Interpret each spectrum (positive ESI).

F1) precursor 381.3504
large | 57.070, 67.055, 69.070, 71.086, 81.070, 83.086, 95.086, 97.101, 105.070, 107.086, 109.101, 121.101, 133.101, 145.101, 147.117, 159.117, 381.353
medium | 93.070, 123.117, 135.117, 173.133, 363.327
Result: Likely formula C28H48O2 ([M+H-2H2O]+, ion C28H45+). Eluted at 5.6 min.
Fragment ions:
  381.353 precursor
  173.133 C13H17+
  159.117 C12H15+
  147.117 C11H15+
  145.101 C11H13+
  135.117 C10H15+
  123.117 C9H15+
  109.101 C8H13+
  107.086 C8H11+
  105.070 C8H9+
  97.101 C7H13+
  95.086 C7H11+
  93.070 C7H9+
  83.086 C6H11+
  81.070 C6H9+
  71.086 C5H11+
  69.070 C5H9+
  67.055 C5H7+
  57.070 C4H9+

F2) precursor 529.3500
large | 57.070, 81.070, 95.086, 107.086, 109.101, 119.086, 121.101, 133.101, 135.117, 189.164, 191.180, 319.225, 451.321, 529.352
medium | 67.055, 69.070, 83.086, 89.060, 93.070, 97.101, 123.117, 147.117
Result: Likely formula C30H50O6 ([M+Na]+, ion C30H50NaO6+). Eluted at 5.6 min.
Fragment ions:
  529.352 precursor
  319.225 C18H32NaO3+
  191.180 C14H23+
  189.164 C14H21+
  147.117 C11H15+
  135.117 C10H15+
  123.117 C9H15+
  119.086 C9H11+
  109.101 C8H13+
  107.086 C8H11+
  97.101 C7H13+
  95.086 C7H11+
  93.070 C7H9+
  83.086 C6H11+
  81.070 C6H9+
  69.070 C5H9+
  67.055 C5H7+
  57.070 C4H9+

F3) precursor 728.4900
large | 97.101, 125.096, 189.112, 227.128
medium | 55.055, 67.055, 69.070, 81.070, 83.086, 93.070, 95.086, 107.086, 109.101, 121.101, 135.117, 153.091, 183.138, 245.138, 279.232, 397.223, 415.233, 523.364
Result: Best ion formula, uncertain: C39H70NO11+. Eluted at 5.6 min.
Fragment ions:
  523.364 C30H51O7+
  415.233 C21H35O8+
  397.223 C21H33O7+
  279.232 C18H31O2+
  245.138 C12H21O5+
  227.128 C12H19O4+
  189.112 C9H17O4+
  183.138 C11H19O2+
  153.091 C9H13O2+
  135.117 C10H15+
  109.101 C8H13+
  107.086 C8H11+
  97.101 C7H13+
  95.086 C7H11+
  93.070 C7H9+
  83.086 C6H11+
  81.070 C6H9+
  69.070 C5H9+
  67.055 C5H7+
  55.055 C4H7+

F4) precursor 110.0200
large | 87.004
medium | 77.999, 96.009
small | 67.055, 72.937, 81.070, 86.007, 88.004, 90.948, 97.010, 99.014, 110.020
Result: Likely magnesium adduct ion: MgC2H4N3O+. A better scan would help confirm this. Eluted at 5.6 min.

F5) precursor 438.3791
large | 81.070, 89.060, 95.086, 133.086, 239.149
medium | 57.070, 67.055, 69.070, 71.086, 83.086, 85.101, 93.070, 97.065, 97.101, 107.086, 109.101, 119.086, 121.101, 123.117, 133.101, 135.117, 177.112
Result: Likely formula C23H48O6 ([M+NH4]+, ion C23H52NO6+). A better scan would help confirm this. Eluted at 5.6 min.
Fragment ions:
  239.149 C10H23O6+
  135.117 C10H15+
  123.117 C9H15+
  119.086 C9H11+
  109.101 C8H13+
  107.086 C8H11+
  97.101 C7H13+
  97.065 C6H9O+
  95.086 C7H11+
  93.070 C7H9+
  85.101 C6H13+
  83.086 C6H11+
  81.070 C6H9+
  71.086 C5H11+
  69.070 C5H9+
  67.055 C5H7+
  57.070 C4H9+
Candidates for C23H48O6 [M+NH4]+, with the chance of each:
  2-[2-[2-[2-(2-tridecoxyethoxy)ethoxy]ethoxy]ethoxy]ethanol, CCCCCCCCCCCCCOCCOCCOCCOCCOCCO 20%
  not listed 80%

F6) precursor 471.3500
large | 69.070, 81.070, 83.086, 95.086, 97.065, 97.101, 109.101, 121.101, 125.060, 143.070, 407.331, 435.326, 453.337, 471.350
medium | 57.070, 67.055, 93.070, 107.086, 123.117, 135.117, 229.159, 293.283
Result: Small ions: 135.117 C10H15+, 123.117 C9H15+, 109.101 C8H13+, 107.086 C8H11+, 97.101 C7H13+, 97.065 C6H9O+, 95.086 C7H11+, 93.070 C7H9+, 83.086 C6H11+, 81.070 C6H9+, 69.070 C5H9+, 67.055 C5H7+, 57.070 C4H9+. Eluted at 5.6 min.

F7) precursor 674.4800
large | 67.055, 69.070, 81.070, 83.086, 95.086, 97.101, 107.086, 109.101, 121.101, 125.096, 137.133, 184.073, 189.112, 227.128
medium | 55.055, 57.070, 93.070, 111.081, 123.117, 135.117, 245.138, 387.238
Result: Small ions: 137.133 C10H17+, 135.117 C10H15+, 123.117 C9H15+, 109.101 C8H13+, 107.086 C8H11+, 97.101 C7H13+, 95.086 C7H11+, 93.070 C7H9+, 83.086 C6H11+, 81.070 C6H9+, 69.070 C5H9+, 67.055 C5H7+, 57.070 C4H9+, 55.055 C4H7+. Eluted at 5.6 min.

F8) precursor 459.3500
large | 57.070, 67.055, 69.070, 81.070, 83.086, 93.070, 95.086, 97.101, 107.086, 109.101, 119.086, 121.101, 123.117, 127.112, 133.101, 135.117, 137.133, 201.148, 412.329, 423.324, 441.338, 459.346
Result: Best ion formula, uncertain: C25H48NO6+. What was isolated is the M+1 isotope of that ion. Eluted at 5.6 min.

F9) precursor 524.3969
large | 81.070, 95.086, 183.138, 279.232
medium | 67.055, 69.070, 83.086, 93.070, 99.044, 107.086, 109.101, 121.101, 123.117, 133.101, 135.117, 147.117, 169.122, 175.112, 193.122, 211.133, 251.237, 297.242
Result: Best ion formula, uncertain: C30H54NO6+. This ion alone may not settle the call. Eluted at 5.6 min.
Fragment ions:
  297.242 C18H33O3+
  279.232 C18H31O2+
  251.237 C17H31O+
  211.133 C12H19O3+
  193.122 C12H17O2+
  183.138 C11H19O2+
  175.112 C12H15O+
  169.122 C10H17O2+
  147.117 C11H15+
  135.117 C10H15+
  123.117 C9H15+
  109.101 C8H13+
  107.086 C8H11+
  99.044 C5H7O2+
  95.086 C7H11+
  93.070 C7H9+
  83.086 C6H11+
  81.070 C6H9+
  69.070 C5H9+
  67.055 C5H7+

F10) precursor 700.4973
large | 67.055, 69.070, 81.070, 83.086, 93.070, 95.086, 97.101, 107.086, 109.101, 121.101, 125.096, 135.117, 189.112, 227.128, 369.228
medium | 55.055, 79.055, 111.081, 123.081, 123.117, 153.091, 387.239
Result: Best ion formula, uncertain: C38H70NO10+. Eluted at 5.6 min.
Fragment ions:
  387.239 C20H35O7+
  369.228 C20H33O6+
  227.128 C12H19O4+
  189.112 C9H17O4+
  153.091 C9H13O2+
  135.117 C10H15+
  123.117 C9H15+
  111.081 C7H11O+
  109.101 C8H13+
  107.086 C8H11+
  97.101 C7H13+
  95.086 C7H11+
  93.070 C7H9+
  83.086 C6H11+
  81.070 C6H9+
  79.055 C6H7+
  69.070 C5H9+
  67.055 C5H7+
  55.055 C4H7+

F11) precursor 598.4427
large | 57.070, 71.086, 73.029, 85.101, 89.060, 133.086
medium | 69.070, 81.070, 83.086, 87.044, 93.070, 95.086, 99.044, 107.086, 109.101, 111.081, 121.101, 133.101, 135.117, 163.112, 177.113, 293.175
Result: Small ions: 163.112 C11H15O+, 135.117 C10H15+, 111.081 C7H11O+, 109.101 C8H13+, 107.086 C8H11+, 99.044 C5H7O2+, 95.086 C7H11+, 93.070 C7H9+, 89.060 C4H9O2+, 87.044 C4H7O2+, 85.101 C6H13+, 83.086 C6H11+, 81.070 C6H9+, 73.029 C3H5O2+, 71.086 C5H11+, 69.070 C5H9+, 57.070 C4H9+. Often a marker: 89.060 (polyethylene glycol unit); isomers are possible. Ranked ion formulas (unconfirmed): C30H65NO8P+, score 0.09. Eluted at 5.6 min.

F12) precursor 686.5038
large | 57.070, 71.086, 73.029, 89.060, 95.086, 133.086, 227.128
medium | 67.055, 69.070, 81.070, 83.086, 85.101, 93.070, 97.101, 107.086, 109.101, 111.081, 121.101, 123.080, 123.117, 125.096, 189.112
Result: Likely formula C34H68O12 ([M+NH4]+, ion C34H72NO12+). A better scan would help confirm this. Eluted at 5.6 min.
Fragment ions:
  227.128 C12H19O4+
  189.112 C9H17O4+
  123.117 C9H15+
  111.081 C7H11O+
  109.101 C8H13+
  107.086 C8H11+
  97.101 C7H13+
  95.086 C7H11+
  93.070 C7H9+
  89.060 C4H9O2+
  85.101 C6H13+
  83.086 C6H11+
  81.070 C6H9+
  73.029 C3H5O2+
  71.086 C5H11+
  69.070 C5H9+
  67.055 C5H7+
  57.070 C4H9+
Candidates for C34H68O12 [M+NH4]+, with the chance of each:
  CCCCCCCCCCCCCOCCOCCOCCOCCOCCOCCOCCOCCOCCOCCC(=O)O 15%
  CCCCCCCCCCCCCOCCOCCOCCOCCOCCOCCOCCOCCOCCOCCOC=O (in silico) 11%
  not listed 74%

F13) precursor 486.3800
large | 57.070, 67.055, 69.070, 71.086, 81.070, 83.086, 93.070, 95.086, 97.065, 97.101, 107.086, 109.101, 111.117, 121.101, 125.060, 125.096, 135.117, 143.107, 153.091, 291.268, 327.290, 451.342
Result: Best ion formula, uncertain: C27H52NO6+. Eluted at 5.6 min.
Fragment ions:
  451.342 C27H47O5+ (H2O + NH3 lost)
  327.290 C20H39O3+
  291.268 C20H35O+
  153.091 C9H13O2+
  143.107 C8H15O2+
  135.117 C10H15+
  125.060 C7H9O2+
  111.117 C8H15+
  109.101 C8H13+
  107.086 C8H11+
  97.101 C7H13+
  97.065 C6H9O+
  95.086 C7H11+
  93.070 C7H9+
  83.086 C6H11+
  81.070 C6H9+
  71.086 C5H11+
  69.070 C5H9+
  67.055 C5H7+
  57.070 C4H9+

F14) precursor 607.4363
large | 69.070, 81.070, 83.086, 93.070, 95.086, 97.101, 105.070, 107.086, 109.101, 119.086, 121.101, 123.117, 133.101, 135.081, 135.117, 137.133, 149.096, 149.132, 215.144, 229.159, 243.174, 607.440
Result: Ranked ion formulas (unconfirmed): C39H59O5+, score 0.66. If right, neutral C39H58O5, [M+H]+. Assuming C39H59O5+: fragments: 243.174 C17H23O+, 229.159 C16H21O+, 215.144 C15H19O+, 149.132 C11H17+, 149.096 C10H13O+, 137.133 C10H17+, 135.117 C10H15+, 135.081 C9H11O+, 123.117 C9H15+, 119.086 C9H11+, 109.101 C8H13+, 107.086 C8H11+, 105.070 C8H9+, 97.101 C7H13+, 95.086 C7H11+, 93.070 C7H9+, 83.086 C6H11+, 81.070 C6H9+, 69.070 C5H9+. Eluted at 5.6 min.

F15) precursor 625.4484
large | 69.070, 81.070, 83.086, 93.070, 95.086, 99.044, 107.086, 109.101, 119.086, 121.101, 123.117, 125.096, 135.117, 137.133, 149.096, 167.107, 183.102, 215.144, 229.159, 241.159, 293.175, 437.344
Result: Small ions: 149.096 C10H13O+, 137.133 C10H17+, 135.117 C10H15+, 123.117 C9H15+, 119.086 C9H11+, 109.101 C8H13+, 107.086 C8H11+, 99.044 C5H7O2+, 95.086 C7H11+, 93.070 C7H9+, 83.086 C6H11+, 81.070 C6H9+, 69.070 C5H9+. Ranked ion formulas (unconfirmed): C39H61O6+, score 0.15. Eluted at 5.6 min.

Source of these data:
Source: Homo sapiens
Mass spectrometer: Q Exactive
Extract: ethanol-water (9:1)
Clinical group: healthy
Method: C18 positive ESI, Q Exactive
Material: anal region
Study: Amerindians UrbanizationGradient
Accession: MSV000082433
